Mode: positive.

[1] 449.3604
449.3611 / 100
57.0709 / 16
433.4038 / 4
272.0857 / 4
Best ion formula, uncertain: C28H49O4+. Estimated probability 0.52. tR 3.3 min.
Fragment ions: m/z 449.3611 precursor; m/z 57.0709 C4H9+

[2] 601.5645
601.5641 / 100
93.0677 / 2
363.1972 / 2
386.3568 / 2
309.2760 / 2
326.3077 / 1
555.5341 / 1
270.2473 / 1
Ion formula C37H74N2NaO2+; adduct and structure open. This ion alone may not settle the call. tR 3.5 min.

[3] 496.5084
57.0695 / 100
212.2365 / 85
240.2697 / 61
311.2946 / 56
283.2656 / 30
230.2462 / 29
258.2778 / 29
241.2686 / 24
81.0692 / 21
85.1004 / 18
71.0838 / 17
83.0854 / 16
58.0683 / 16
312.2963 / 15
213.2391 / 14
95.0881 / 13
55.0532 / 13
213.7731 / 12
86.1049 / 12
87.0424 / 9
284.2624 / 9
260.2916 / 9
Best ion formula, uncertain: C32H66NO2+. Estimated probability 0.64. tR 3.7 min.
Fragment ions: m/z 311.2946 C20H39O2+; m/z 258.2778 C16H36NO+; m/z 240.2697 C16H34N+; m/z 230.2462 C14H32NO+; m/z 212.2365 C14H30N+; m/z 87.0424 C4H7O2+; m/z 85.1004 C6H13+; m/z 83.0854 C6H11+; m/z 81.0692 C6H9+; m/z 71.0838 C5H11+; m/z 57.0695 C4H9+; m/z 55.0532 C4H7+

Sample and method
Sample origin: Antarctic bacteria
Acquired on: Agilent QTOF
Treatment: untreated control
Medium: ISP2
Data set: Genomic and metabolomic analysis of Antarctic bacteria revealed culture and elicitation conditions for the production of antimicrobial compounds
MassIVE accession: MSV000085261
